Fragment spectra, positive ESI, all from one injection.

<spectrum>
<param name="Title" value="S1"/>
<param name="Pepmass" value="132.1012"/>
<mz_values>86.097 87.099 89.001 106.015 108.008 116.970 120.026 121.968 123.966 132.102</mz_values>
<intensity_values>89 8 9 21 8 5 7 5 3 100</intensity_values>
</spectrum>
Ion C6H14NO2+, likely [M+H]+ of C6H13NO2; structure open. This scan alone may not settle the call. Confidence 0.93. Retention time: 675 s.
Assigned peaks: 132.102: precursor | 86.097: C5H12N+ (loss of CH2O2)
Ranked candidates for C6H13NO2 [M+H]+: 0.47 Leucine, CC(C)CC(N)C(=O)O | 0.06 Isoleucine, CCC(C)C(N)C(=O)O | 0.47 not listed

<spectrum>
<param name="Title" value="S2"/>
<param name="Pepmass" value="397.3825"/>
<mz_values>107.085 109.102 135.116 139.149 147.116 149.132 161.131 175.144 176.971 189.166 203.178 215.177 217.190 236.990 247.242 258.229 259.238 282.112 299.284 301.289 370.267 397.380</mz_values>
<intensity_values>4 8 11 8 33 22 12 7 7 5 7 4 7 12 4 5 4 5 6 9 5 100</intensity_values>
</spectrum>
The ion is C29H49+. Retention time: 683 s.

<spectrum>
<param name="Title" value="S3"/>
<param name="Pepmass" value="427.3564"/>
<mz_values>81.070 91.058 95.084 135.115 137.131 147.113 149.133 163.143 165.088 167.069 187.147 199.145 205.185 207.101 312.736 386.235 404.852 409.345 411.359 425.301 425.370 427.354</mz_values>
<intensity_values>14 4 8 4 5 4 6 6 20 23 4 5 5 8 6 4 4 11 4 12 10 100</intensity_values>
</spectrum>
Ion formula probably C29H47O2+. Retention time: 671 s.

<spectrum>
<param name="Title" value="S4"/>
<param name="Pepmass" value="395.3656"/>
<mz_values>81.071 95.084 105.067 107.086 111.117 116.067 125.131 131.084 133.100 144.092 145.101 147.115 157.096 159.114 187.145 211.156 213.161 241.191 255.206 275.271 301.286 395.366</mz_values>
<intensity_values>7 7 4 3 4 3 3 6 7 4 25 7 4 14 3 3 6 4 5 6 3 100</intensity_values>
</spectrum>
Ion formula probably C29H47+. Confidence 0.72. Retention time: 691 s.
Assigned peaks: 395.366: precursor | 301.286: C22H37+ (loss of C7H10) | 275.271: C20H35+ (loss of C9H12) | 213.161: C16H21+ (loss of C13H26) | 147.115: C11H15+ | 145.101: C11H13+ | 144.092: C11H12+• | 133.100: C10H13+ | 131.084: C10H11+ | 125.131: C9H17+ | 111.117: C8H15+ | 95.084: C7H11+

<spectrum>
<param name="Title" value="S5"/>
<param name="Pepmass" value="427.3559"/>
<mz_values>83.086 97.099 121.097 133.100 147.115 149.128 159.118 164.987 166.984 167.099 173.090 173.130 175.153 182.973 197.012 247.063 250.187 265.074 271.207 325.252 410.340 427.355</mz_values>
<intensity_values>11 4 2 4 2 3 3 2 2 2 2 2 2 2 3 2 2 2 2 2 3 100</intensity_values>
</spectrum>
The ion is C29H47O2+. Retention time: 694 s.

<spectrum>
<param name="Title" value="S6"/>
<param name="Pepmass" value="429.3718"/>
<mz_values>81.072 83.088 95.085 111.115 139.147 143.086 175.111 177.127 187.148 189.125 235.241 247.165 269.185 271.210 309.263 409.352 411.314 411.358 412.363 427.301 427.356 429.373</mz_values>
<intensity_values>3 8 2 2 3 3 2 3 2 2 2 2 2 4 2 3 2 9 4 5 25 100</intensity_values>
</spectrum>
The ion is C29H49O2+. Retention time: 685 s.

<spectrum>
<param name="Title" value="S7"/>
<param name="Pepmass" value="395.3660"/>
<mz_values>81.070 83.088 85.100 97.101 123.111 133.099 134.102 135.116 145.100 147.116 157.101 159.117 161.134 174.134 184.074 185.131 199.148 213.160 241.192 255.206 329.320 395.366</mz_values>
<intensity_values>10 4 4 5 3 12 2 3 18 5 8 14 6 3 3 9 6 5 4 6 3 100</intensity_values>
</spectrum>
Ion formula probably C29H47+. Retention time: 692 s.

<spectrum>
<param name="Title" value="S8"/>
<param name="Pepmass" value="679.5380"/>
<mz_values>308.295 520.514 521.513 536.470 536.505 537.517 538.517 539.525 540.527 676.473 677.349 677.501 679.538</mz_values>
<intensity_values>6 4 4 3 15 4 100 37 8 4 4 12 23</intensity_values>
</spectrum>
A weak lead: PE-Cer 34:0;O3, C36H75N2O7P, [M+H]+. Confidence 0.60. Retention time: 686 s.
Assigned peaks: 679.538: precursor | 538.517: C34H68NO3+ (loss of C2H8NO4P) | 537.517: C35H69O3+ (loss of CH7N2O4P)

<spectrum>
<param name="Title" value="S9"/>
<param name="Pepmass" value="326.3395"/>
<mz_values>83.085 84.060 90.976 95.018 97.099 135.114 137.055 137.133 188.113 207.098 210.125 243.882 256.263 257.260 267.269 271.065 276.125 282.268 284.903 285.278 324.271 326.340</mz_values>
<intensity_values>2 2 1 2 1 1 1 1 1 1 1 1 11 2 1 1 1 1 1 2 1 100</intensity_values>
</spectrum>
Ion C21H44NO+, likely [M+H]+ of C21H43NO; structure open. Retention time: 676 s.

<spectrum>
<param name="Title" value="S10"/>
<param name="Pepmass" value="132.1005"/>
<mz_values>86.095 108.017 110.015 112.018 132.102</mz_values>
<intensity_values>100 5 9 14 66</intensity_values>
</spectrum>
Ion C6H14NO2+, likely [M+H]+ of C6H13NO2; structure open. Confidence 0.75. Retention time: 671 s.
Assigned peaks: 132.102: precursor | 86.095: C5H12N+ (loss of CH2O2)
Ranked candidates for C6H13NO2 [M+H]+: 0.11 Isoleucine, CCC(C)C(N)C(=O)O | 0.89 not listed

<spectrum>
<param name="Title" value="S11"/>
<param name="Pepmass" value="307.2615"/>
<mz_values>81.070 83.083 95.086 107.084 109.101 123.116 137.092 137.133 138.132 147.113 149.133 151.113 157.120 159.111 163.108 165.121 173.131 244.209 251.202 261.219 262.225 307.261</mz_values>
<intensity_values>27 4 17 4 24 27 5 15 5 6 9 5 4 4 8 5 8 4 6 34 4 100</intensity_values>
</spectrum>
The ion is C20H35O2+. This scan alone may not settle the call. Retention time: 670 s.

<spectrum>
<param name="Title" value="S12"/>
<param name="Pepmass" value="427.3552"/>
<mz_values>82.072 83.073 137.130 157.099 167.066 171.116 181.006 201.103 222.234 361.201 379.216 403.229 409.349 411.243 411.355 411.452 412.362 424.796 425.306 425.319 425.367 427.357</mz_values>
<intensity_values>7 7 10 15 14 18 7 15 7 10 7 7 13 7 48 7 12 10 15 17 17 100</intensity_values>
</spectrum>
The ion is C29H47O2+. Retention time: 675 s.

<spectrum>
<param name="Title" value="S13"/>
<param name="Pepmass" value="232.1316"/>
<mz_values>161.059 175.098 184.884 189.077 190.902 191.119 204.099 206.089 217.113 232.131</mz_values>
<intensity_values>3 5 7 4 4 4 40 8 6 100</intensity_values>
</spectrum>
Ion formula probably C14H18NO2+. This spectrum alone may not be enough to confirm it. Retention time: 696 s.

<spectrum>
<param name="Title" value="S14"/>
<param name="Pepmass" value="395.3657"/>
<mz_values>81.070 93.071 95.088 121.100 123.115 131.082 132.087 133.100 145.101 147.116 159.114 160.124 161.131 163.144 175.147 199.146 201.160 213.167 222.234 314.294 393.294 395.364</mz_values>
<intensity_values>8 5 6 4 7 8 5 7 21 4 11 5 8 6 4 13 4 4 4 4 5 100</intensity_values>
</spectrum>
Ion formula probably C29H47+. Retention time: 693 s.

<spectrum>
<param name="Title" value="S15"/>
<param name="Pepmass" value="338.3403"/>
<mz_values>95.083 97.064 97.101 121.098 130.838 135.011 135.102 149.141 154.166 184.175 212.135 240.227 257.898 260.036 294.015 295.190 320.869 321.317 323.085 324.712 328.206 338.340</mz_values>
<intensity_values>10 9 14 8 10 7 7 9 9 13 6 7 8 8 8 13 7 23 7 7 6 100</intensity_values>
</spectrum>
Ion formula probably C22H44NO+. Retention time: 694 s.

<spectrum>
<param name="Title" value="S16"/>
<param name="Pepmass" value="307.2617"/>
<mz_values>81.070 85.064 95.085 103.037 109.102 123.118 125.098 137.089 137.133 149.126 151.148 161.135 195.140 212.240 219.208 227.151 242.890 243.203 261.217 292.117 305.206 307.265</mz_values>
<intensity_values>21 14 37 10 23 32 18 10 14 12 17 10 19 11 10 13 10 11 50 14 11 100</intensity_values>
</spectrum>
Fragments with one fitting formula: 151.148 C11H19+, 103.037 C4H7O3+, 95.085 C7H11+, 81.070 C6H9+. Retention time: 671 s.

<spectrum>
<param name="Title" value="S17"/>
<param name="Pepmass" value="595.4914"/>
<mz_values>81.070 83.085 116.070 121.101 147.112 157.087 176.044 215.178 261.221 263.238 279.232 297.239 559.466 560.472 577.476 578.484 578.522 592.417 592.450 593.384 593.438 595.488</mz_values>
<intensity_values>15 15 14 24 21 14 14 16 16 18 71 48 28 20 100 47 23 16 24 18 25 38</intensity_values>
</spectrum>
Ion formula probably C36H67O6+. Retention time: 678 s.

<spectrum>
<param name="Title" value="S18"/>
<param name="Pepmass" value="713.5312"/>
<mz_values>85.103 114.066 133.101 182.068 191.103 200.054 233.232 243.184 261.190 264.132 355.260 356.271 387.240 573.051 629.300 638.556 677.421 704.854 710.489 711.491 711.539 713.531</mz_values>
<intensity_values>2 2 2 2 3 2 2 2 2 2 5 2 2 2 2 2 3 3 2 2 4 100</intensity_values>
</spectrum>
Ion formula probably C42H74NaO7+. Another ion of the same compound would help confirm this. Retention time: 689 s.

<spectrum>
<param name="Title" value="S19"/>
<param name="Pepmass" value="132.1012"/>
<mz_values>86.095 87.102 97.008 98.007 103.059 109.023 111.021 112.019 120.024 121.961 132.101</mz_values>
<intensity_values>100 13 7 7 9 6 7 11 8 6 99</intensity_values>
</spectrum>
Tentatively Leucine, CC(C)CC(N)C(=O)O or a related isomer (C6H13NO2, [M+H]+). This scan alone may not settle the call. Confidence 0.58. Retention time: 672 s.
Assigned peaks: 132.101: precursor | 86.095: C5H12N+ (loss of CH2O2)
Ranked candidates for C6H13NO2 [M+H]+: 0.58 Leucine, CC(C)CC(N)C(=O)O | 0.08 Isoleucine, CCC(C)C(N)C(=O)O | 0.34 not listed

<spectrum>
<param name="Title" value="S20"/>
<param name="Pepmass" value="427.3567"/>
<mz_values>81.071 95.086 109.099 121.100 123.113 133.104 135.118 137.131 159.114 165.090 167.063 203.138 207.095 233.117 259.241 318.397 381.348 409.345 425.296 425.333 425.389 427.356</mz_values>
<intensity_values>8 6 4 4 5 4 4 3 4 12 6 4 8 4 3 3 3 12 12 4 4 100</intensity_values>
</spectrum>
Ion formula probably C29H47O2+. Retention time: 672 s.

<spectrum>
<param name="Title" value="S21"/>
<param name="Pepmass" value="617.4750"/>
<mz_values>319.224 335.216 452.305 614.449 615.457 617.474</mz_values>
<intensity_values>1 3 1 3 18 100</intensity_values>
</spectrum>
Ion C36H66NaO6+, likely [M+Na]+ of C36H66O6; structure open. Retention time: 675 s.

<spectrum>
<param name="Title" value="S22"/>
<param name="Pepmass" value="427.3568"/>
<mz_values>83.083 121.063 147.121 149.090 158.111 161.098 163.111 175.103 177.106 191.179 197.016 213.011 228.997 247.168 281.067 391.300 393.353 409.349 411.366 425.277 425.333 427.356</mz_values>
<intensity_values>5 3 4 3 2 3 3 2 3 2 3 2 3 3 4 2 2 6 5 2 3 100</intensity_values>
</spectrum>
Ion formula probably C29H47O2+. This scan alone may not settle the call. Retention time: 695 s.

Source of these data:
Sample origin: Mus musculus
Instrument: maXis
Study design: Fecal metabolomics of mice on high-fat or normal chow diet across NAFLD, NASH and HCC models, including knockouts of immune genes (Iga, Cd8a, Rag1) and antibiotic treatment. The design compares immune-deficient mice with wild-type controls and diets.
Sample metadata: time: 6 months; method: reverse phase C18, ESI positive, maXis Impact HD; antibiotics: none; material: feces; extract: ethanol-water (9:1); strain: C57Bl/6; treatment: normal chow diet; genotype: wild type
Study: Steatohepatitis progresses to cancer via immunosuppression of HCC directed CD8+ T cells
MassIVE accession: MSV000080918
